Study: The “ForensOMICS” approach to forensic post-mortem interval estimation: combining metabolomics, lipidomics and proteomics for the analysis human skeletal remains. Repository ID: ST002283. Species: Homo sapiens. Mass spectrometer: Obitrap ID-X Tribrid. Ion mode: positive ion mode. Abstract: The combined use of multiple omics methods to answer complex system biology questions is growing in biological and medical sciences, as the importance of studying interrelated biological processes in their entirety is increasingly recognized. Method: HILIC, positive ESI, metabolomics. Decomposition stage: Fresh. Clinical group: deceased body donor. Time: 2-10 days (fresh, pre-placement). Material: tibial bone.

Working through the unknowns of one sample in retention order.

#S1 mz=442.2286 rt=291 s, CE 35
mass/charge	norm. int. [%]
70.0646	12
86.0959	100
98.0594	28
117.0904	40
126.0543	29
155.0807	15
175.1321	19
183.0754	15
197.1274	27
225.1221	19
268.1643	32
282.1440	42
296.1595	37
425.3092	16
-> Not annotated.

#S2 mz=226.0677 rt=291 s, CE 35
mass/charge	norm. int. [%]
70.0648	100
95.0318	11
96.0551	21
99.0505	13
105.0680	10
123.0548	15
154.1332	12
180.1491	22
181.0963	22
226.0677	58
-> Unassigned. The spectrum may be mixed.

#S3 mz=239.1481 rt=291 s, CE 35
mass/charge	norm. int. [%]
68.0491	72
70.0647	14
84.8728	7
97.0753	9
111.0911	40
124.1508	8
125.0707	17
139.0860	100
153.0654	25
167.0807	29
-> Unknown.

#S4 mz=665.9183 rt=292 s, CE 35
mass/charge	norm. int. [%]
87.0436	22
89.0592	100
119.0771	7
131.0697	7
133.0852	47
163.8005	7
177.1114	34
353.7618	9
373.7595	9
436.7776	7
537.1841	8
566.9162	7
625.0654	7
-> Unknown. The spectrum may be mixed.

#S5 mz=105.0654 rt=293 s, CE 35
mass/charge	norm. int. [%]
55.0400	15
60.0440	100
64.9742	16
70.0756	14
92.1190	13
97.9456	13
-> C3H9N2O2+; most likely C3H8N2O2 as [M+H]+. No structure assigned. Confidence 0.76.
Fragment ions: 60.0440: C2H6NO+ loss of CH3NO

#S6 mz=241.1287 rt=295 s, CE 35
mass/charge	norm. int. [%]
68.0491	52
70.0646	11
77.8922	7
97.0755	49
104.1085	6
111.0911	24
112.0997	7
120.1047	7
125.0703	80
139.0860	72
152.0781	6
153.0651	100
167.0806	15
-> C10H17N4O3+; most likely C10H16N4O3 as [M+H]+. No structure assigned. Confidence 0.73.
Fragment ions: 167.0806: C8H11N2O2+ loss of C2H6N2O; 153.0651: C7H9N2O2+ loss of C3H8N2O; 139.0860: C7H11N2O+ loss of C3H6N2O2; 125.0703: C6H9N2O+ loss of C4H8N2O2; 111.0911: C6H11N2+ loss of C4H6N2O3; 97.0755: C5H9N2+ loss of C5H8N2O3; 70.0646: C4H8N+ loss of C6H9N3O3; 68.0491: C4H6N+ loss of C6H11N3O3

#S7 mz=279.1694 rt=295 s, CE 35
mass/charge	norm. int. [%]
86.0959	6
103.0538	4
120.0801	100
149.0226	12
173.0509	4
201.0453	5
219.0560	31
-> Ion formula probably C15H23N2O3+. Confidence 0.66.
Fragment ions: 149.0226: C8H5O3+ loss of C7H18N2; 120.0801: C8H10N+ loss of C7H13NO3; 103.0538: C8H7+ loss of C7H16N2O3; 86.0959: C5H12N+ loss of C10H11NO3

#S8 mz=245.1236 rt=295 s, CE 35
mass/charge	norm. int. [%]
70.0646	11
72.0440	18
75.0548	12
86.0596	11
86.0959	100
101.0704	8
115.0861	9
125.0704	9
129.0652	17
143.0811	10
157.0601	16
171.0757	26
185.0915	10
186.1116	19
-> C9H17N4O4+; most likely C9H16N4O4 as [M+H]+. No structure assigned. Confidence 0.84. The spectrum may be mixed.
Fragment ions: 185.0915: C8H13N2O3+ loss of CH4N2O; 171.0757: C7H11N2O3+ loss of C2H6N2O; 157.0601: C6H9N2O3+ loss of C3H8N2O; 143.0811: C6H11N2O2+ loss of C3H6N2O2; 129.0652: C5H9N2O2+ loss of C4H8N2O2; 125.0704: C6H9N2O+ loss of C3H8N2O3; 115.0861: C5H11N2O+ loss of C4H6N2O3; 101.0704: C4H9N2O+ loss of C5H8N2O3; 86.0959: C5H12N+ loss of C4H5N3O4; 86.0596: C4H8NO+ loss of C5H9N3O3; 75.0548: C2H7N2O+ loss of C7H10N2O3; 72.0440: C3H6NO+ loss of C6H11N3O3; 70.0646: C4H8N+ loss of C5H9N3O4

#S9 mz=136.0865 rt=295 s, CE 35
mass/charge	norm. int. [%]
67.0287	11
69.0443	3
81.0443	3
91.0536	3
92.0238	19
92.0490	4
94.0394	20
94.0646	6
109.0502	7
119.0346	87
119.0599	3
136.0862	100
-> C7H10N3+; most likely C7H9N3 as [M+H]+. No structure assigned. The spectrum may be mixed.

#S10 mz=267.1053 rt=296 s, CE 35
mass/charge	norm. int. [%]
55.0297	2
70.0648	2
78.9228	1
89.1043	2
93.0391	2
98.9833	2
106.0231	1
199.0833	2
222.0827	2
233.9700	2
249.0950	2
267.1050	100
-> Composition C9H16N4NaO4+; not identified further. This ion alone may not settle the call.

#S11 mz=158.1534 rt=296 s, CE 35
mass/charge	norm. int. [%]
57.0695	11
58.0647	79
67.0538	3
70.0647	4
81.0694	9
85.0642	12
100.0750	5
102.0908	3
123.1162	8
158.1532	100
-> Likely 2,2,6,6-Tetramethyl-4-piperidinol, CC1(C)CC(O)CC(C)(C)N1 (C9H19NO, [M+H]+). Confidence 0.75.
Structure candidates for C9H19NO [M+H]+, most likely first: 2,2,6,6-Tetramethyl-4-piperidinol, CC1(C)CC(O)CC(C)(C)N1: 75%; other: 25%
Fragment ions: 158.1532: C9H20NO+ (precursor); 123.1162: C9H15+ loss of H2O + NH3; 102.0908: C5H12NO+ loss of C4H8; 100.0750: C5H10NO+ loss of C4H10; 85.0642: C5H9O+ loss of C4H11N; 81.0694: C6H9+ loss of C3H11NO; 70.0647: C4H8N+ loss of C5H12O; 67.0538: C5H7+ loss of C4H13NO; 58.0647: C3H8N+ loss of C6H12O; 57.0695: C4H9+ loss of C5H11NO

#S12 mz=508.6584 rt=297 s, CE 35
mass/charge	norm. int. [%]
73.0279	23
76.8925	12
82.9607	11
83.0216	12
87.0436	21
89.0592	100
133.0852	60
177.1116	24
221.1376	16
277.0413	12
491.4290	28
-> Unknown. The spectrum may be mixed.

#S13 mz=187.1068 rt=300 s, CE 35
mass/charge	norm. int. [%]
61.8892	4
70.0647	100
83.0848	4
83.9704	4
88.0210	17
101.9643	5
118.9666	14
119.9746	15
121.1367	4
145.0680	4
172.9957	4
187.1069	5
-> Ion formula probably C8H15N2O3+. This ion alone may not settle the call. Confidence 0.76. The spectrum may be mixed.
Fragment ions: 187.1069: C8H15N2O3+ (precursor); 70.0647: C4H8N+ loss of C4H7NO3

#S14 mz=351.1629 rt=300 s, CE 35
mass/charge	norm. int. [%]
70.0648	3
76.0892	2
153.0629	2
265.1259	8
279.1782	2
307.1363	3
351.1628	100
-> C14H24N4NaO5+; most likely C14H24N4O5 as [M+Na]+. No structure assigned. This ion alone may not settle the call. Confidence 0.79.
Fragment ions: 351.1628: C14H24N4NaO5+ (precursor); 307.1363: C12H20N4NaO4+ loss of C2H4O; 279.1782: C12H24N4NaO2+ loss of C2O3; 265.1259: C10H18N4NaO3+ loss of C4H6O2; 153.0629: C5H10N2NaO2+ loss of C9H14N2O3; 70.0648: C4H8N+

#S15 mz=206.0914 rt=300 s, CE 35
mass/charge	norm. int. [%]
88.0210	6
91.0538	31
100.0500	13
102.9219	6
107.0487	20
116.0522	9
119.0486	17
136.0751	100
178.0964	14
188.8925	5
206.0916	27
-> [M+H]+ of C10H11N3O2; a weak lead is phorbatopsin C, NC1=NC(=O)C(Cc2ccc(O)cc2)N1 or something close to it. Class: Carboxylic acids and derivatives. Confidence 0.51.
Structure candidates for C10H11N3O2 [M+H]+, most likely first: phorbatopsin C, NC1=NC(=O)C(Cc2ccc(O)cc2)N1: 40%; O=C1NN=CC(Cc2ccc(O)cc2)N1: 20%; other: 40%
Fragment ions: 206.0916: C10H12N3O2+ (precursor); 178.0964: C9H12N3O+ loss of CO; 136.0751: C8H10NO+ loss of C2H2N2O; 119.0486: C8H7O+ loss of C2H5N3O; 107.0487: C7H7O+ loss of C3H5N3O; 100.0500: C3H6N3O+ loss of C7H6O; 91.0538: C7H7+ loss of C3H5N3O2

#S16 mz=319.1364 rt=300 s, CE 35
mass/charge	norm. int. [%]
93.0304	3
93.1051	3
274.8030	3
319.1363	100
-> Composition C13H20N4NaO4+; not identified further. This ion alone may not settle the call.

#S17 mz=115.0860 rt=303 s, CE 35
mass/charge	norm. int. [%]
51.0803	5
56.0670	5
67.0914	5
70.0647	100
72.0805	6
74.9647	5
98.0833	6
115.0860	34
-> C5H11N2O+; most likely C5H10N2O as [M+H]+. No structure assigned. Class: Carboxylic acids and derivatives. Confidence 0.73.
Structure candidates, most likely first: 3-aminopiperidin-2-one, NC1CCCNC1=O as [M+H]+: 28%; Ornithine, NCCCC(N)C(=O)O as [M+H-H2O]+: 18%; other: 54%
Fragment ions: 115.0860: C5H11N2O+ (precursor); 72.0805: C4H10N+ loss of HNCO; 70.0647: C4H8N+ loss of CH3NO

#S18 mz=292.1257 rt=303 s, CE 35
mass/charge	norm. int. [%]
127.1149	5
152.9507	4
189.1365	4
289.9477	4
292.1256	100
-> Composition C12H19N3NaO4+; not identified further. This ion alone may not settle the call.

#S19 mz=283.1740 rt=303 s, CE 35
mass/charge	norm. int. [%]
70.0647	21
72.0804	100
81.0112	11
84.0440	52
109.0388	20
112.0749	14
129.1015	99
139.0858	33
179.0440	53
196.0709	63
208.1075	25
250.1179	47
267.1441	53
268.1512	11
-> No confident match or formula.

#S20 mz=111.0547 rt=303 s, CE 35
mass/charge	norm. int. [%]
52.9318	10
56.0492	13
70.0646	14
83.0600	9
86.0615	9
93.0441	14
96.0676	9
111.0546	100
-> C5H7N2O+; most likely C5H6N2O as [M+H]+. No structure assigned. The spectrum may be mixed.

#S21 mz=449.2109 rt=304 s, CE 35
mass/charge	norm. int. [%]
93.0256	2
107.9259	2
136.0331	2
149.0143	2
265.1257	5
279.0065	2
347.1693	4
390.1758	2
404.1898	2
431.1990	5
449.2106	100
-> Ion formula probably C18H30N6NaO6+. This ion alone may not settle the call. Confidence 0.73.
Fragment ions: 449.2106: C18H30N6NaO6+ (precursor); 431.1990: C18H28N6NaO5+ loss of H2O; 390.1758: C18H24N5O5+ loss of H6NNaO; 347.1693: C17H23N4O4+ loss of CH7N2NaO2; 279.0065: C6H4N6NaO6+ loss of C12H26; 265.1257: C10H18N4NaO3+ loss of C8H12N2O3

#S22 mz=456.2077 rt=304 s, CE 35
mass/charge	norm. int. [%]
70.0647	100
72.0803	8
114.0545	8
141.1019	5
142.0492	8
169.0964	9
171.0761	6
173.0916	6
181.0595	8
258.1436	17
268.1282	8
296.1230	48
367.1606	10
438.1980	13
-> Reads as metal adduct ion. Confidence 0.64.

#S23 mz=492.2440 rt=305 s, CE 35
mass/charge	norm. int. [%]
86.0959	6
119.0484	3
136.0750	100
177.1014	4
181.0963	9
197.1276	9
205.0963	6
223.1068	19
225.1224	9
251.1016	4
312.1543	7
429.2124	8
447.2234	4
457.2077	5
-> C23H34N5O7+; most likely C23H33N5O7 as [M+H]+. No structure assigned. Class: Polypeptides. Confidence 0.90.
Structure candidates for C23H33N5O7 [M+H]+, most likely first: CC(C)CC(NC(=O)C1CCC(=O)N1)C(=O)NC(CO)C(=O)NC(Cc1ccc(O)cc1)C(N)=O (in silico): 14%; other: 86%
Fragment ions: 312.1543: C14H22N3O5+ loss of C9H12N2O2; 225.1224: C11H17N2O3+; 223.1068: C11H15N2O3+; 205.0963: C11H13N2O2+; 197.1276: C10H17N2O2+; 181.0963: C9H13N2O2+; 136.0750: C8H10NO+; 86.0959: C5H12N+

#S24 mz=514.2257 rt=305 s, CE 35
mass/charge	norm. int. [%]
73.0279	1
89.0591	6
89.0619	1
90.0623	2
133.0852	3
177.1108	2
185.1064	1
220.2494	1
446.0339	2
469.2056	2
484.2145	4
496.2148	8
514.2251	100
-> Ion formula probably C23H33N5NaO7+. Confidence 0.61.
Fragment ions: 514.2251: C23H33N5NaO7+ (precursor); 496.2148: C23H31N5NaO6+ loss of H2O; 484.2145: C22H31N5NaO6+ loss of CH2O; 185.1064: C12H13N2+; 133.0852: C6H13O3+; 89.0591: C4H9O2+; 73.0279: C3H5O2+

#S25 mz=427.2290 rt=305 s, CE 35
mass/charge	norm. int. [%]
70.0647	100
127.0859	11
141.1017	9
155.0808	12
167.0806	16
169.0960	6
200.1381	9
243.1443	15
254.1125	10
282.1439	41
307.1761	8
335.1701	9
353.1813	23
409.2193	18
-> C18H31N6O6+; most likely C18H30N6O6 as [M+H]+. No structure assigned. Confidence 0.72.
Structure candidates for C18H30N6O6 [M+H]+, most likely first: CC(NC(=O)C1CCCN1C(=O)C1CCCN1C(=O)C(N)CO)C(=O)NCC(N)=O (in silico): 6%; CC(=O)NC(C)C(=O)NC(C)C(=O)N1CCCC1C(=O)NC(C)C(=O)NCC(N)=O (in silico): 5%; other: 89%
Fragment ions: 335.1701: C16H23N4O4+ loss of C2H8N2O2; 282.1439: C13H20N3O4+ loss of C5H11N3O2; 254.1125: C11H16N3O4+ loss of C7H15N3O2; 243.1443: C10H19N4O3+ loss of C8H12N2O3; 200.1381: C9H18N3O2+; 169.0960: C8H13N2O2+; 167.0806: C8H11N2O2+; 155.0808: C7H11N2O2+; 141.1017: C7H13N2O+; 127.0859: C6H11N2O+; 70.0647: C4H8N+

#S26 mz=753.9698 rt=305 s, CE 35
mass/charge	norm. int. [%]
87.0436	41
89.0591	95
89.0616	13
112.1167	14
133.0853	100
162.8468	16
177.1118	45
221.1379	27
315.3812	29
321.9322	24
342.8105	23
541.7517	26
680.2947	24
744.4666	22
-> No confident match or formula. The spectrum may be mixed.

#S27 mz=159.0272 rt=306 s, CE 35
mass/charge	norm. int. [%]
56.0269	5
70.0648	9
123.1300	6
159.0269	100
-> Composition C5H4N4NaO+; not identified further. This ion alone may not settle the call.

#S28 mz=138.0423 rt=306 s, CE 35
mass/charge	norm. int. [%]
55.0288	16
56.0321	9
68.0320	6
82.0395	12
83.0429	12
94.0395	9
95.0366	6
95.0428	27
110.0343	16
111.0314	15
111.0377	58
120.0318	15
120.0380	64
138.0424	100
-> No confident match or formula. The spectrum may be mixed.

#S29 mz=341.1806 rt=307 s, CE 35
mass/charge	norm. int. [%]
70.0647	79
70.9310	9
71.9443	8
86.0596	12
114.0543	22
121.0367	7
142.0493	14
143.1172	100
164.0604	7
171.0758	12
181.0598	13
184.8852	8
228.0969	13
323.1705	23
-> Ion formula probably C15H25N4O5+. Confidence 0.68.
Fragment ions: 323.1705: C15H23N4O4+ loss of H2O; 228.0969: C9H14N3O4+ loss of C6H11NO; 181.0598: C8H9N2O3+ loss of C7H16N2O2; 171.0758: C7H11N2O3+ loss of C8H14N2O2; 143.1172: C7H15N2O+ loss of C8H10N2O4; 142.0493: C6H8NO3+ loss of C9H17N3O2; 114.0543: C5H8NO2+; 86.0596: C4H8NO+; 70.0647: C4H8N+
